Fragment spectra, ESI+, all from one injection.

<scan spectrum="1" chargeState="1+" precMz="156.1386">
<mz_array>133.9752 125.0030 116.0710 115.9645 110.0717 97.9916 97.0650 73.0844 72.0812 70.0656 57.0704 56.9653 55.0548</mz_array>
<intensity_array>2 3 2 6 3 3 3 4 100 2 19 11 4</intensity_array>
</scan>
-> Likely formula C9H17NO ([M+H]+, ion C9H18NO+). Retention 173 s.
Peak assignments: m/z 55.0548 C4H7+; m/z 57.0704 C4H9+; m/z 72.0812 C4H10N+

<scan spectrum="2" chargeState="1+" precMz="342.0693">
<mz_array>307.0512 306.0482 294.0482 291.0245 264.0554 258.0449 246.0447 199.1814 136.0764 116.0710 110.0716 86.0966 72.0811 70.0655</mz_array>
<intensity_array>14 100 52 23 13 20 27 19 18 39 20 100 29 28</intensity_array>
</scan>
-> Losses from the precursor: 2 H2O to 306.0482. Small ions: 136.0764 C8H10NO+, 116.0710 C5H10NO2+, 110.0716 C5H8N3+, 86.0966 C5H12N+, 72.0811 C4H10N+, 70.0655 C4H8N+. Commonly read as 136.0764 (tyrosine immonium), 110.0716 (histidine immonium), 86.0966 (leucine or isoleucine immonium), though other structures fit. Formula: undetermined. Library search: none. Retention 115 s.

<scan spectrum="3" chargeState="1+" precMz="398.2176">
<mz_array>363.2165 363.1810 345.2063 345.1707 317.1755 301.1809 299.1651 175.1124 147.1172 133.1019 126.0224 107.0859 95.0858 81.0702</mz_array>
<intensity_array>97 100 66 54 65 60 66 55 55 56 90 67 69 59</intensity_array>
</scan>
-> Tentative composition C20H32NO7+. Retention 183 s.
Peak assignments: m/z 81.0702 C6H9+; m/z 95.0858 C7H11+; m/z 107.0859 C8H11+; m/z 133.1019 C10H13+; m/z 147.1172 C11H15+; m/z 175.1124 C12H15O+; m/z 299.1651 C19H23O3+; m/z 301.1809 C19H25O3+; m/z 317.1755 C19H25O4+; m/z 345.1707 C20H25O5+; m/z 363.1810 C20H27O6+

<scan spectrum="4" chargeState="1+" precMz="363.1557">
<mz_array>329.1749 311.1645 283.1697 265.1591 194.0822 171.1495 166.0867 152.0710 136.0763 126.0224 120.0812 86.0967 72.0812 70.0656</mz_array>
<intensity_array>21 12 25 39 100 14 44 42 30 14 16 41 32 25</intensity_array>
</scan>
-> Likely formula C18H22N2O6 ([M+H]+, ion C18H23N2O6+). Retention 144 s.
Peak assignments: m/z 70.0656 C4H8N+; m/z 72.0812 C4H10N+; m/z 86.0967 C5H12N+; m/z 120.0812 C8H10N+; m/z 136.0763 C8H10NO+; m/z 152.0710 C8H10NO2+; m/z 166.0867 C9H12NO2+; m/z 194.0822 C10H12NO3+

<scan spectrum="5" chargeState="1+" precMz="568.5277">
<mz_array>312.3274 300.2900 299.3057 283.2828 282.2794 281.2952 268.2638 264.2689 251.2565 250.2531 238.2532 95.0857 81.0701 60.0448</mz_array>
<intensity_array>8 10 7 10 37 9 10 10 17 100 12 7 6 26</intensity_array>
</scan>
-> Likely the lipid Cer 35:1;O3 (C35H69NO4, [M+H]+). Retention 375 s.
Peak assignments: m/z 60.0448 C2H6NO+; m/z 81.0701 C6H9+; m/z 95.0857 C7H11+; m/z 238.2532 C16H32N+; m/z 250.2531 C17H32N+; m/z 264.2689 C18H34N+; m/z 268.2638 C17H34NO+; m/z 282.2794 C18H36NO+; m/z 300.2900 C18H38NO2+; m/z 312.3274 C20H42NO+

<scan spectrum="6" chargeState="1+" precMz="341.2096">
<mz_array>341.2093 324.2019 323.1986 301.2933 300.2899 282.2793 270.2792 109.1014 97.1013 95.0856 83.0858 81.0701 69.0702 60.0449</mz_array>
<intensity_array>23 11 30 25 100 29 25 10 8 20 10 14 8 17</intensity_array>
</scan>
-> Losses from the precursor: H2O to 323.1986. Small ions: 109.1014 C8H13+, 97.1013 C7H13+, 95.0856 C7H11+, 83.0858 C6H11+, 81.0701 C6H9+, 69.0702 C5H9+, 60.0449 C2H6NO+. Formula: undetermined. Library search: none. Retention 310 s.

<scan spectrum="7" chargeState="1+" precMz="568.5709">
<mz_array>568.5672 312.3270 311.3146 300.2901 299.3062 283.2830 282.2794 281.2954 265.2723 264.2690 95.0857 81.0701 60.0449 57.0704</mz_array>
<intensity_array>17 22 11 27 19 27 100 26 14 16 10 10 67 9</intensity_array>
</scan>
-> Small ions: 95.0857 C7H11+, 81.0701 C6H9+, 60.0449 C2H6NO+, 57.0704 C4H9+. Formula: undetermined. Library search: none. Retention 391 s.

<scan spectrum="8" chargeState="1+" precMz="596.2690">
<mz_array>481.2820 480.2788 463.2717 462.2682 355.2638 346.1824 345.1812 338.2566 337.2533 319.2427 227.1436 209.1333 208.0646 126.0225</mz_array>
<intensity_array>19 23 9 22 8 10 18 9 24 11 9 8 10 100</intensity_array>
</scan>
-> Formula: undetermined. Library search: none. Retention 200 s.

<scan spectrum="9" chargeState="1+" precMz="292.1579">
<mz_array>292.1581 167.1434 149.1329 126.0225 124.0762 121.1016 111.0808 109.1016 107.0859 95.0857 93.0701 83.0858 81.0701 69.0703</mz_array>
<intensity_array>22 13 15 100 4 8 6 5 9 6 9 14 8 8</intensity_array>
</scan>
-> A weak lead: FA 11:1 amide of taurine, C13H25NO4S, [M+H]+. Retention 146 s.
Peak assignments: m/z 69.0703 C5H9+; m/z 81.0701 C6H9+; m/z 83.0858 C6H11+; m/z 93.0701 C7H9+; m/z 95.0857 C7H11+; m/z 107.0859 C8H11+; m/z 109.1016 C8H13+; m/z 111.0808 C7H11O+; m/z 121.1016 C9H13+; m/z 126.0225 C2H8NO3S+; m/z 149.1329 C11H17+; m/z 167.1434 C11H19O+; m/z 292.1581 precursor

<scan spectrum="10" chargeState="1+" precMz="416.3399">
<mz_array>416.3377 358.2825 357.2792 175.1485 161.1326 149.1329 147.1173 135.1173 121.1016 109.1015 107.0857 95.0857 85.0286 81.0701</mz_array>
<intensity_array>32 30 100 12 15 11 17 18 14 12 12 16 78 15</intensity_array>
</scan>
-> Small ions: 161.1326 C12H17+, 149.1329 C11H17+, 147.1173 C11H15+, 135.1173 C10H15+, 121.1016 C9H13+, 109.1015 C8H13+, 107.0857 C8H11+, 95.0857 C7H11+, 85.0286 C4H5O2+, 81.0701 C6H9+. Formula: undetermined. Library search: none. Retention 276 s.

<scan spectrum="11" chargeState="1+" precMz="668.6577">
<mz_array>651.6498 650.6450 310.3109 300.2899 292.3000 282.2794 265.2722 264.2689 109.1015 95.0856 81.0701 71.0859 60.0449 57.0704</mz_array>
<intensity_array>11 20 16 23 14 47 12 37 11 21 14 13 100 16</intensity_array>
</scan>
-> Likely the lipid Cer 42:0;O3 (C42H85NO4, [M+H]+). Retention 346 s.
Peak assignments: m/z 57.0704 C4H9+; m/z 60.0449 C2H6NO+; m/z 71.0859 C5H11+; m/z 81.0701 C6H9+; m/z 95.0856 C7H11+; m/z 109.1015 C8H13+; m/z 264.2689 C18H34N+; m/z 282.2794 C18H36NO+; m/z 292.3000 C20H38N+; m/z 300.2899 C18H38NO2+; m/z 310.3109 C20H40NO+; m/z 650.6450 C42H84NO3+

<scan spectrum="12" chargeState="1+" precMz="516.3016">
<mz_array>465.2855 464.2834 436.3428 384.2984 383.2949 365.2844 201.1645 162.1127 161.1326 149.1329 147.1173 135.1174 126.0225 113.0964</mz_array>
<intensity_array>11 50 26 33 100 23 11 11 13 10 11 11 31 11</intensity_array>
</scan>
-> Small ions: 162.1127 C7H16NO3+, 161.1326 C12H17+, 149.1329 C11H17+, 147.1173 C11H15+, 135.1174 C10H15+, 113.0964 C7H13O+. Formula: undetermined. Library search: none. Retention 244 s.

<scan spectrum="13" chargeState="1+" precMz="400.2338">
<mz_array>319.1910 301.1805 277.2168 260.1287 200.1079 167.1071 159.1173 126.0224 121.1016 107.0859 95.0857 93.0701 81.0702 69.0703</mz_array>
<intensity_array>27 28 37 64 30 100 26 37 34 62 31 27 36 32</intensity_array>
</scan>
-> Tentative composition C20H34NO7+. This scan alone may not settle the call. Retention 211 s.
Peak assignments: m/z 69.0703 C5H9+; m/z 81.0702 C6H9+; m/z 93.0701 C7H9+; m/z 95.0857 C7H11+; m/z 107.0859 C8H11+; m/z 121.1016 C9H13+; m/z 159.1173 C12H15+; m/z 167.1071 C10H15O2+; m/z 200.1079 C13H14NO+; m/z 277.2168 C18H29O2+; m/z 301.1805 C19H25O3+; m/z 319.1910 C19H27O4+

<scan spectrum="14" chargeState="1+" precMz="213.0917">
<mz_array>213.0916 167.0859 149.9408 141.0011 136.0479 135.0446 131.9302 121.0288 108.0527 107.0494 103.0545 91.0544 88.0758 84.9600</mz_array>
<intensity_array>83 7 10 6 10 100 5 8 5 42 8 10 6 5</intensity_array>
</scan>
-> [M+H]+ of C14H12O2; best candidate, uncertain: Pinosylvin, Oc1cc(O)cc(C=Cc2ccccc2)c1. Retention 243 s.
Peak assignments: m/z 91.0544 C7H7+; m/z 103.0545 C8H7+; m/z 107.0494 C7H7O+; m/z 121.0288 C7H5O2+; m/z 135.0446 C8H7O2+; m/z 167.0859 C13H11+; m/z 213.0916 precursor
Possible structures for C14H12O2 [M+H]+ (probability): Pinosylvin, Oc1cc(O)cc(C=Cc2ccccc2)c1, p=60%; 2-phenyl-2,3-dihydro-1-benzofuran-4-ol, Oc1cccc2c1CC(c1ccccc1)O2, p=4%; none of these, p=36%

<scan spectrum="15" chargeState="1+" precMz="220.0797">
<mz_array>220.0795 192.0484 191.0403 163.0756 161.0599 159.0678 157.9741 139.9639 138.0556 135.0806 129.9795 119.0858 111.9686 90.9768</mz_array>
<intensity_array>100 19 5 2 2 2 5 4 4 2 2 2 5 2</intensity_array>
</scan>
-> Losses from the precursor: C2H4 to 192.0484. Small ions: 135.0806 C9H11O+, 119.0858 C9H11+. Candidate ion formulas, none certain: C12H14NOS+ (46% of fragment height). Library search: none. Retention 150 s.

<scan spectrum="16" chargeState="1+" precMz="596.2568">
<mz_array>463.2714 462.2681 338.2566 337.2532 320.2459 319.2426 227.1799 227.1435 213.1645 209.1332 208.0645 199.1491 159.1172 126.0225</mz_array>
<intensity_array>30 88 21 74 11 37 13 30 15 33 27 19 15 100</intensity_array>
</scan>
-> [M+H]+ of C26H45NO10S2; a weak lead is 3-Sulfocholyltaurine, CC(CCC(=O)NCCS(=O)(=O)O)C1CCC2C3C(O)CC4CC(OS(=O)(=O)O)CCC4(C)C3CC(O)C12C or something close to it. Class: Steroids and steroid derivatives. Retention 178 s.
Peak assignments: m/z 126.0225 C2H8NO3S+; m/z 159.1172 C12H15+; m/z 199.1491 C15H19+; m/z 208.0645 C7H14NO4S+; m/z 209.1332 C16H17+; m/z 213.1645 C16H21+; m/z 227.1435 C16H19O+; m/z 227.1799 C17H23+; m/z 319.2426 C24H31+; m/z 337.2532 C24H33O+
Possible structures for C26H45NO10S2 [M+H]+ (probability): 3-Sulfocholyltaurine, CC(CCC(=O)NCCS(=O)(=O)O)C1CCC2C3C(O)CC4CC(OS(=O)(=O)O)CCC4(C)C3CC(O)C12C, p=40%; CC(CCC(=O)NCCS(=O)(=O)O)C1CCC2C3C(OS(=O)(=O)O)CC4CC(O)CCC4(C)C3CC(O)C12C, p=13%; CC(CCC(=O)NCCS(=O)(=O)O)C1CCC2C3C(OS(=O)(=O)O)C(O)C4CC(O)CCC4(C)C3CCC12C, p=6%; none of these, p=41%

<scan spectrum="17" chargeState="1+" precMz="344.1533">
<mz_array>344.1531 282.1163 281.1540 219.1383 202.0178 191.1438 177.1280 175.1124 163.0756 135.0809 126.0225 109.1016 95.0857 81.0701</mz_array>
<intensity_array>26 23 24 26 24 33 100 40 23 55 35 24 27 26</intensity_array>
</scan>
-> Small ions: 135.0809 C9H11O+, 109.1016 C8H13+, 95.0857 C7H11+, 81.0701 C6H9+. Candidate ion formulas, none certain: C16H26NO5S+ (91% of fragment height). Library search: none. Retention 182 s.

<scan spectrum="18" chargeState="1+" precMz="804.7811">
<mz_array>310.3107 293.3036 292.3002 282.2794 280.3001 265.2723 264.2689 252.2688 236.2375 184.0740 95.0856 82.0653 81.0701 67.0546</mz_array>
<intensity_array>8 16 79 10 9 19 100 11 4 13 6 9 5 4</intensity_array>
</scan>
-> Likely formula C52H101NO4 ([M+H]+, ion C52H102NO4+). Retention 375 s.
Peak assignments: m/z 67.0546 C5H7+; m/z 81.0701 C6H9+; m/z 82.0653 C5H8N+; m/z 95.0856 C7H11+; m/z 184.0740 C9H12O4+•; m/z 236.2375 C16H30N+; m/z 252.2688 C17H34N+; m/z 264.2689 C18H34N+; m/z 280.3001 C19H38N+; m/z 282.2794 C18H36NO+; m/z 292.3002 C20H38N+; m/z 310.3107 C20H40NO+

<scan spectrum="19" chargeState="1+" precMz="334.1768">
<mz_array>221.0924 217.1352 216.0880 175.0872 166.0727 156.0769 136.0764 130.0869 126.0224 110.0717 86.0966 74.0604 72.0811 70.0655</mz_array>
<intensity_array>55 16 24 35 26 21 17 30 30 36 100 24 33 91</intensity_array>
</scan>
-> Likely formula C14H27N3O4S ([M+H]+, ion C14H28N3O4S+). Retention 86 s.
Peak assignments: m/z 70.0655 C4H8N+; m/z 72.0811 C4H10N+; m/z 74.0604 C3H8NO+; m/z 86.0966 C5H12N+; m/z 110.0717 C5H8N3+; m/z 126.0224 C2H8NO3S+; m/z 130.0869 C6H12NO2+; m/z 136.0764 C8H10NO+; m/z 156.0769 C6H10N3O2+; m/z 175.0872 C10H11N2O+

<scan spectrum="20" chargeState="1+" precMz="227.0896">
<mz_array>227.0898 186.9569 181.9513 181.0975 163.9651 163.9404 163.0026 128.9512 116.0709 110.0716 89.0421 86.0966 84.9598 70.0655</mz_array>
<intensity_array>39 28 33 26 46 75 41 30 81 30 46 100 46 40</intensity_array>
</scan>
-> Small ions: 116.0709 C5H10NO2+, 110.0716 C5H8N3+, 70.0655 C4H8N+. Commonly read as 110.0716 (histidine immonium), 70.0655 (proline immonium), though other structures fit. Formula: undetermined. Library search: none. Retention 109 s.

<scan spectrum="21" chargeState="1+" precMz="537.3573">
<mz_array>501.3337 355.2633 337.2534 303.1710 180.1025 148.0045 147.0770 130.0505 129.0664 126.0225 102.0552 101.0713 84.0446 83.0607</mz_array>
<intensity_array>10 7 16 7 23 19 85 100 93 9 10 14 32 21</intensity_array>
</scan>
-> Small ions: 147.0770 C5H11N2O3+, 130.0505 C5H8NO3+, 129.0664 C5H9N2O2+, 102.0552 C4H8NO2+, 101.0713 C4H9N2O+, 84.0446 C4H6NO+, 83.0607 C4H7N2+. Commonly read as 84.0446 (glutamate or glutamine fragment), though other structures fit. Formula: undetermined. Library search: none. Retention 197 s.

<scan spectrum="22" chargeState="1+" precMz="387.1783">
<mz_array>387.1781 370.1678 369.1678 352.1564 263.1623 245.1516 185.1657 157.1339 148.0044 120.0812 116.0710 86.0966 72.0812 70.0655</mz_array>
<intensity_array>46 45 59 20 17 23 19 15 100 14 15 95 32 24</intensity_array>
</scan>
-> Losses from the precursor: H2O to 369.1678. Small ions: 157.1339 C8H17N2O+, 120.0812 C8H10N+, 116.0710 C5H10NO2+, 86.0966 C5H12N+, 72.0812 C4H10N+, 70.0655 C4H8N+. Commonly read as 86.0966 (leucine or isoleucine immonium), 70.0655 (proline immonium), though other structures fit. Formula: undetermined. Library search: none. Retention 143 s.

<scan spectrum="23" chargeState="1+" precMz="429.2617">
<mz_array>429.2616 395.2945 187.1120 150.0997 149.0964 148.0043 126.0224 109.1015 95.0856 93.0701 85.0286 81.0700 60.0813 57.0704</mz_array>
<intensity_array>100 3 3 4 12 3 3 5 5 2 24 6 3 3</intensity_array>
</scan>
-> Tentative composition C24H38NaO5+. Retention 293 s.
Peak assignments: m/z 57.0704 C4H9+; m/z 81.0700 C6H9+; m/z 85.0286 C4H5O2+; m/z 93.0701 C7H9+; m/z 95.0856 C7H11+; m/z 109.1015 C8H13+; m/z 149.0964 C10H13O+; m/z 187.1120 C13H15O+; m/z 429.2616 precursor

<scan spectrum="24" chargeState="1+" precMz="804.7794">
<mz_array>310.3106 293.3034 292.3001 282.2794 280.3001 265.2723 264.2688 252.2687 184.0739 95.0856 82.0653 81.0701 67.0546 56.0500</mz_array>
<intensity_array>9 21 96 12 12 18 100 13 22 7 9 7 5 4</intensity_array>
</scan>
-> Likely formula C52H101NO4 ([M+H]+, ion C52H102NO4+). Retention 351 s.
Peak assignments: m/z 56.0500 C3H6N+; m/z 67.0546 C5H7+; m/z 81.0701 C6H9+; m/z 82.0653 C5H8N+; m/z 95.0856 C7H11+; m/z 184.0739 C9H12O4+•; m/z 252.2687 C17H34N+; m/z 264.2688 C18H34N+; m/z 280.3001 C19H38N+; m/z 282.2794 C18H36NO+; m/z 292.3001 C20H38N+; m/z 310.3106 C20H40NO+

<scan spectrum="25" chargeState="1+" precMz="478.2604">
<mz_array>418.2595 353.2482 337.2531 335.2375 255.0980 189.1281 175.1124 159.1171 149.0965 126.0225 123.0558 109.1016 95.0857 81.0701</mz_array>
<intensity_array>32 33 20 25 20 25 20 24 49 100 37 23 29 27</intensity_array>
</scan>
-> Tentative composition C26H40NO5S+. Class: Steroids and steroid derivatives. This scan alone may not settle the call. Retention 242 s.
Peak assignments: m/z 81.0701 C6H9+; m/z 95.0857 C7H11+; m/z 109.1016 C8H13+; m/z 126.0225 C2H8NO3S+; m/z 149.0965 C10H13O+; m/z 159.1171 C12H15+; m/z 175.1124 C12H15O+; m/z 189.1281 C13H17O+; m/z 335.2375 C24H31O+; m/z 337.2531 C24H33O+; m/z 353.2482 C24H33O2+; m/z 418.2595 C24H36NO5+

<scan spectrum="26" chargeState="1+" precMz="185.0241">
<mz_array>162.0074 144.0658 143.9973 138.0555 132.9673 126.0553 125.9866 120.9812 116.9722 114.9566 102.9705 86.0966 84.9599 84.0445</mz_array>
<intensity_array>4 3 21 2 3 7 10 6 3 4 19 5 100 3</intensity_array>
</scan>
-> Probably not a sample metabolite as such: calcium adduct ion, CaC5H9N2O3+. Retention 109 s.

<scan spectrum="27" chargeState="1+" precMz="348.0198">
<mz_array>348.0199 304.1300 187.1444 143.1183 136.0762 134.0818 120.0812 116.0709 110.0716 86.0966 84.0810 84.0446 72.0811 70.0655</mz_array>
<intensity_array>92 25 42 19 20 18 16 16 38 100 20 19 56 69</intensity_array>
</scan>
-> Tentative composition C11H11N5NaO3S2+. This ion alone may not settle the call. Retention 89 s.

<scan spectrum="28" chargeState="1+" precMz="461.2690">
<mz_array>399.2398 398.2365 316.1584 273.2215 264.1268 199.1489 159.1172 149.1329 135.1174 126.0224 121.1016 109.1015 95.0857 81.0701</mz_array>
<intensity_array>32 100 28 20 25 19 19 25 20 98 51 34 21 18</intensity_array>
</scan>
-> Small ions: 159.1172 C12H15+, 149.1329 C11H17+, 135.1174 C10H15+, 121.1016 C9H13+, 109.1015 C8H13+, 95.0857 C7H11+, 81.0701 C6H9+. Candidate ion formulas, none certain: C22H41N2O6S+ (95% of fragment height). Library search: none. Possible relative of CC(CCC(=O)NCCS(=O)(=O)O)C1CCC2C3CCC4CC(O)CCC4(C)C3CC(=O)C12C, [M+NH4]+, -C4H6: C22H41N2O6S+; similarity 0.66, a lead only. Retention 224 s.

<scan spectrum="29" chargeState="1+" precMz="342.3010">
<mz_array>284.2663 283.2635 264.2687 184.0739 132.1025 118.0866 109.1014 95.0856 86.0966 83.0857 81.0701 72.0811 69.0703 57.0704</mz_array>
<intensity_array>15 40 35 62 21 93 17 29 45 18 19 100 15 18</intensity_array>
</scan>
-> Small ions: 132.1025 C6H14NO2+, 118.0866 C5H12NO2+, 109.1014 C8H13+, 95.0856 C7H11+, 86.0966 C5H12N+, 83.0857 C6H11+, 81.0701 C6H9+, 72.0811 C4H10N+, 69.0703 C5H9+, 57.0704 C4H9+. Formula: undetermined. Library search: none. Retention 335 s.

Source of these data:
Organism: Mus musculus
Mass spectrometer: Q Exactive
Preparation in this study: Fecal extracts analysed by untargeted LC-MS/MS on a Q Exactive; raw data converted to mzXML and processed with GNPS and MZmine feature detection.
Material: feces
Dataset: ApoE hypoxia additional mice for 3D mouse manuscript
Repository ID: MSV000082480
